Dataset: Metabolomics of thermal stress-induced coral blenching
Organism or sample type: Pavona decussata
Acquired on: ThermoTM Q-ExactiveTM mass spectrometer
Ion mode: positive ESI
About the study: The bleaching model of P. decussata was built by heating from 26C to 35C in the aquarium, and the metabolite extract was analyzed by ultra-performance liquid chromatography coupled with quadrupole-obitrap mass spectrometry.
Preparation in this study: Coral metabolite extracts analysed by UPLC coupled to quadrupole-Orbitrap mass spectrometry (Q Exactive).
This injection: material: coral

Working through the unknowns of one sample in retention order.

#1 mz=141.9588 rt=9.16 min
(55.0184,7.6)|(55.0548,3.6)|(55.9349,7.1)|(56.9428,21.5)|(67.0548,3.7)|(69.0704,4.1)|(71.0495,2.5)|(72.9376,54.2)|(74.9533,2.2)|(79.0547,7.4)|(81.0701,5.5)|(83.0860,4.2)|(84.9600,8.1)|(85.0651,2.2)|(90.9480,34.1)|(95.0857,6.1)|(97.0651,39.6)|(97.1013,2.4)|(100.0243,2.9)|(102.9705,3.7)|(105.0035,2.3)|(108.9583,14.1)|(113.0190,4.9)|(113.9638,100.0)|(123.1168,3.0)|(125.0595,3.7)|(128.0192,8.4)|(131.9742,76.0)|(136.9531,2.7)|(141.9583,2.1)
Reads as iron adduct ion (FeC3H4NO2+).

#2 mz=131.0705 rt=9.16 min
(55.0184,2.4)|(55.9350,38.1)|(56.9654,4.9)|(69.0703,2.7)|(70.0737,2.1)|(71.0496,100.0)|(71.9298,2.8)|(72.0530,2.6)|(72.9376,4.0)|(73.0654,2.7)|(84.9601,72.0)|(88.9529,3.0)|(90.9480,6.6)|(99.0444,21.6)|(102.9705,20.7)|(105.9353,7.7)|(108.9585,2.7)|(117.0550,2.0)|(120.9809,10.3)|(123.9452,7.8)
Tentative composition C6H11O3+. Some main peaks are unassigned, so the spectrum may be mixed.

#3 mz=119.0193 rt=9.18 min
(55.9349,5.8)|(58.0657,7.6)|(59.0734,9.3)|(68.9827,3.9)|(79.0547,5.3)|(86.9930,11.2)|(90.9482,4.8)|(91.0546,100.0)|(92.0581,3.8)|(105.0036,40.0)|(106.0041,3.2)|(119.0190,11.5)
Reads as magnesium adduct ion (MgC2H7O4+).

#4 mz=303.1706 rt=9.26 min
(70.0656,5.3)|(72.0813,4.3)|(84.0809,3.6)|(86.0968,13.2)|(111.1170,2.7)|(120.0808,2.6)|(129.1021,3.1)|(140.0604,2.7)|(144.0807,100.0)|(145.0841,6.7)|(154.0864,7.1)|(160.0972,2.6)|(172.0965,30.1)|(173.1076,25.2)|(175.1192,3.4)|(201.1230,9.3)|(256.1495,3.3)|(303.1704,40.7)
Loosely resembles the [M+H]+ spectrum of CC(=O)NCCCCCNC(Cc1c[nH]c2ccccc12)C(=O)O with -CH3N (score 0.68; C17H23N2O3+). Tentative formulas, best first: C17H23N2O3+ 0.89. The first would be C17H22N2O3 as [M+H]+. If C17H23N2O3+: peaks explained: 201.1230 C9H17N2O3+, 173.1076 C11H13N2+, 172.0965 C8H14NO3+, 154.0864 C8H12NO2+, 144.0807 C10H10N+, 86.0968 C5H12N+, 72.0813 C4H10N+, 70.0656 C4H8N+.

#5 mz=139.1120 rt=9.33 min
(55.0186,5.4) (C3H3O+)|(55.0549,10.7) (C4H7+)|(69.0341,32.0) (C4H5O+)|(69.0704,22.1) (C5H9+)|(70.9424,7.0)|(79.0547,13.7) (C6H7+)|(81.0703,11.8) (C6H9+)|(83.0496,35.0) (C5H7O+)|(83.0862,11.3) (C6H11+)|(88.9529,7.8)|(91.0548,5.6) (C7H7+)|(93.0702,18.0) (C7H9+)|(95.0496,7.6) (C6H7O+)|(95.0859,9.8) (C7H11+)|(96.9530,5.1)|(97.0650,22.3) (C6H9O+)|(97.1014,5.6) (C7H13+)|(111.0234,14.8)|(111.9687,15.9)|(116.9722,4.6)|(121.0286,81.0)|(121.1012,18.4) (C9H13+)|(125.0391,13.0)|(129.9792,15.7)|(139.1117,100.0) (C9H15O+ precursor)
Ion formula C9H15O+; adduct and structure open.

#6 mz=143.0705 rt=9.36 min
(55.0549,49.8) (C4H7+)|(55.9349,15.9)|(57.0704,9.8) (C4H9+)|(58.9432,6.6)|(59.0497,13.4) (C3H7O+)|(67.0545,6.4) (C5H7+)|(69.0704,68.0) (C5H9+)|(71.0496,6.5) (C4H7O+)|(72.9378,8.3)|(73.0653,8.5) (C4H9O+)|(79.0547,61.8) (C6H7+)|(81.0340,6.7) (C5H5O+)|(81.0702,8.6) (C6H9+)|(83.0495,22.4) (C5H7O+)|(83.0860,40.6)|(84.9601,81.3)|(85.0652,10.3) (C5H9O+)|(90.9480,7.1)|(95.0494,15.3) (C6H7O+)|(97.0652,46.2) (C6H9O+)|(97.1014,32.8)|(102.9562,8.3)|(102.9706,25.8)|(107.0495,21.0) (C7H7O+)|(114.9563,15.1)|(114.9646,7.9)|(115.9641,11.1)|(116.9721,100.0)|(117.9799,28.7)|(120.9808,12.9)|(125.0602,22.1) (C7H9O2+)|(125.0959,10.5)|(128.0195,7.1)|(128.9506,11.7)|(132.9665,15.8)|(132.9753,9.1)
C7H11O3+; most likely C7H10O3 as [M+H]+. No structure assigned.
Structure candidates for C7H10O3 [M+H]+, most likely first: 5-Ethyl-3-hydroxy-4-methyl-2(5H)-furanone, (+)-, CCC1OC(=O)C(O)=C1C, p=0.14; other, p=0.86

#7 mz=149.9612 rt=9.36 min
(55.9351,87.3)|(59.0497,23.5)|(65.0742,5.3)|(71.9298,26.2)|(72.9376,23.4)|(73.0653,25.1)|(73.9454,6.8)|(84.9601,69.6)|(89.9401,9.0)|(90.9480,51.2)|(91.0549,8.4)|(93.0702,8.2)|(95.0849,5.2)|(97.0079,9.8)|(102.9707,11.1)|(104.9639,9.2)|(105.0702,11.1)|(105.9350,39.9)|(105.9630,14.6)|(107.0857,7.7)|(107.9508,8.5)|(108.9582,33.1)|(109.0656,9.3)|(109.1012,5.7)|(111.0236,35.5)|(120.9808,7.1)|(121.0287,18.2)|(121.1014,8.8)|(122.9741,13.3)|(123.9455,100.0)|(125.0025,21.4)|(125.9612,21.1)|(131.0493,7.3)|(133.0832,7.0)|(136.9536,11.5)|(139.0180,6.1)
Likely inorganic or metal-containing ion.

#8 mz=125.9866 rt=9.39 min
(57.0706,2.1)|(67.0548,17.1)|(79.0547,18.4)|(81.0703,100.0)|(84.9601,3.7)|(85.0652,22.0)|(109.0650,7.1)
Reads as calcium adduct ion (CaC3H4NO2+).

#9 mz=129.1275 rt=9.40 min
(55.0549,22.7) (C4H7+)|(55.9351,14.7)|(57.0705,9.5) (C4H9+)|(58.0740,2.5)|(59.0498,10.7) (C3H7O+)|(67.0547,13.0) (C5H7+)|(68.0581,16.2)|(69.0704,63.2) (C5H9+)|(71.0496,4.4) (C4H7O+)|(71.0859,4.0)|(73.0651,7.5) (C4H9O+)|(79.0545,6.7)|(80.0579,14.9)|(81.0703,59.9) (C6H9+)|(82.0736,100.0)|(83.0769,14.9)|(83.0858,16.5) (C6H11+)|(85.0653,13.3) (C5H9O+)|(85.1014,2.2)|(86.0685,19.6)|(87.0695,2.8)|(88.9685,2.7)|(110.0684,7.7)|(111.0805,5.7)|(111.1169,5.7) (C8H15+)|(113.0189,5.1)|(115.0150,15.2)|(127.0344,5.2)|(129.1274,3.8) (C8H17O+ precursor)
C8H17O+; most likely C8H16O as [M+H]+. No structure assigned.
Structure candidates for C8H16O [M+H]+, most likely first: 1-Octen-3-ol, C=CC(O)CCCCC, p=0.27; 2-methylhept-3-en-2-ol, CCCC=CC(C)(C)O, p=0.05; 2-Octen-4-ol, CC=CC(O)CCCC, p=0.03; other, p=0.65

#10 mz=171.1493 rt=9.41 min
(55.0549,3.4) (C4H7+)|(57.0704,2.6) (C4H9+)|(69.0704,8.4) (C5H9+)|(71.0859,1.3)|(72.0449,24.9) (C3H6NO+)|(83.0859,8.6) (C6H11+)|(84.9601,1.1)|(89.0713,46.5) (C3H9N2O+)|(90.0746,1.0)|(93.0704,1.0)|(97.1013,1.2)|(111.0805,2.8) (C7H11O+)|(121.9498,1.0)|(125.1327,2.3)|(126.9553,1.9)|(144.9662,2.3)|(153.1278,1.2)|(171.1493,100.0) (C9H19N2O+ precursor)
[M+H]+ of C9H18N2O; best candidate, uncertain: 3-Cyclohexyl-1,1-dimethylurea, CN(C)C(=O)NC1CCCCC1.
Structure candidates for C9H18N2O [M+H]+, most likely first: 3-Cyclohexyl-1,1-dimethylurea, CN(C)C(=O)NC1CCCCC1, p=0.62; other, p=0.38

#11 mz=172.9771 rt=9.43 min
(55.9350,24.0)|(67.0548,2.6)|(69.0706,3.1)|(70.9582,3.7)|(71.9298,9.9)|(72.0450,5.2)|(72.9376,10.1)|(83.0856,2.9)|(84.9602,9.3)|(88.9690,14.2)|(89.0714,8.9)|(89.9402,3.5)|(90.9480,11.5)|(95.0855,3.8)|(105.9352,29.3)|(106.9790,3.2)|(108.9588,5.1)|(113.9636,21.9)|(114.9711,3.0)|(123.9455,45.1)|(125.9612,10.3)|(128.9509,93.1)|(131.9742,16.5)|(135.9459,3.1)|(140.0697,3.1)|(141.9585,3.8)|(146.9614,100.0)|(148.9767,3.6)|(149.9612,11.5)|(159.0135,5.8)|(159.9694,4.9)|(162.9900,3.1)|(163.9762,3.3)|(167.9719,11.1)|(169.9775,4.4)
Likely inorganic or metal-containing ion.

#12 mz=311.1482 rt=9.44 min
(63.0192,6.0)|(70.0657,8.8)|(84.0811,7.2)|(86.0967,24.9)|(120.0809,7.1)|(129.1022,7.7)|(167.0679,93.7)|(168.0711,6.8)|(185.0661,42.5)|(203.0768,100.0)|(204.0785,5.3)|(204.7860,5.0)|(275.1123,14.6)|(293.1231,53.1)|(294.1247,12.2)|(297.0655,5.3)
Low-mass fragments fit 129.1022 C6H13N2O+, 120.0809 C8H10N+, 86.0967 C5H12N+, 84.0811 C5H10N+, 70.0657 C4H8N+. Often a marker: 86.0967 (leucine or isoleucine immonium); isomers are possible.

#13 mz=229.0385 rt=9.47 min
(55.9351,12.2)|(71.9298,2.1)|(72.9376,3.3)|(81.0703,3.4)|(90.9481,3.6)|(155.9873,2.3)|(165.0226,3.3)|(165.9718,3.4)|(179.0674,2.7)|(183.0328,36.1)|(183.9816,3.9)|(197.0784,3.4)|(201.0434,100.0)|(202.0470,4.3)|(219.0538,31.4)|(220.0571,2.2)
Reads as iron adduct ion (FeC6H13N4O2+).

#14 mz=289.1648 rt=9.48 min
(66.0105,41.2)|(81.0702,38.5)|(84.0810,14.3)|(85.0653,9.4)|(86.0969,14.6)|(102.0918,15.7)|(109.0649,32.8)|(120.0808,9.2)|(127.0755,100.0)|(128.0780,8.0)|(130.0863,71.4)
Low-mass fragments fit 130.0863 C6H12NO2+, 127.0755 C7H11O2+, 120.0808 C8H10N+, 109.0649 C7H9O+, 102.0918 C5H12NO+, 86.0969 C5H12N+, 85.0653 C5H9O+, 84.0810 C5H10N+, 81.0702 C6H9+.

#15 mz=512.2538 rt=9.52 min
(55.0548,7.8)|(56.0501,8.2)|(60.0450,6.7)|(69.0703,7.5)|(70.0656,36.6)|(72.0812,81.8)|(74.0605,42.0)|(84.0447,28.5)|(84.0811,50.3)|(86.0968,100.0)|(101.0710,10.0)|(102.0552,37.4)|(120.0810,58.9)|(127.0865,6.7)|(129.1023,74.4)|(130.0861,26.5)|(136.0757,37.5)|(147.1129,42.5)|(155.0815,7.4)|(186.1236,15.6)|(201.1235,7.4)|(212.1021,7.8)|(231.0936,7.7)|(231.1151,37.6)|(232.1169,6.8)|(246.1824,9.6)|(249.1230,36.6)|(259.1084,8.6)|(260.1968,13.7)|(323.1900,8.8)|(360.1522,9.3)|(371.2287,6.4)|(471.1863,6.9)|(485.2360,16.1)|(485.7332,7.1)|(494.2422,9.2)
Tentative formulas, best first: C31H34N3O4+ 0.22. Low-mass fragments fit 147.1129 C6H15N2O2+, 136.0757 C8H10NO+, 129.1023 C6H13N2O+, 127.0865 C6H11N2O+, 120.0810 C8H10N+, 102.0552 C4H8NO2+, 101.0710 C4H9N2O+, 86.0968 C5H12N+, 84.0811 C5H10N+, 84.0447 C4H6NO+, 74.0605 C3H8NO+, 72.0812 C4H10N+, 70.0656 C4H8N+, 69.0703 C5H9+, 60.0450 C2H6NO+, 56.0501 C3H6N+, 55.0548 C4H7+. Often a marker: 136.0757 (tyrosine immonium), 120.0810 (phenylalanine immonium), 86.0968 (leucine or isoleucine immonium); isomers are possible.

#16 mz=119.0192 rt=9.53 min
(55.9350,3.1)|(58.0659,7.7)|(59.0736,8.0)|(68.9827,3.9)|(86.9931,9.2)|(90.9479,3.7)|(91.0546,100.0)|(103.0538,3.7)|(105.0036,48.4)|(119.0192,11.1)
Reads as magnesium adduct ion (MgC2H7O4+).
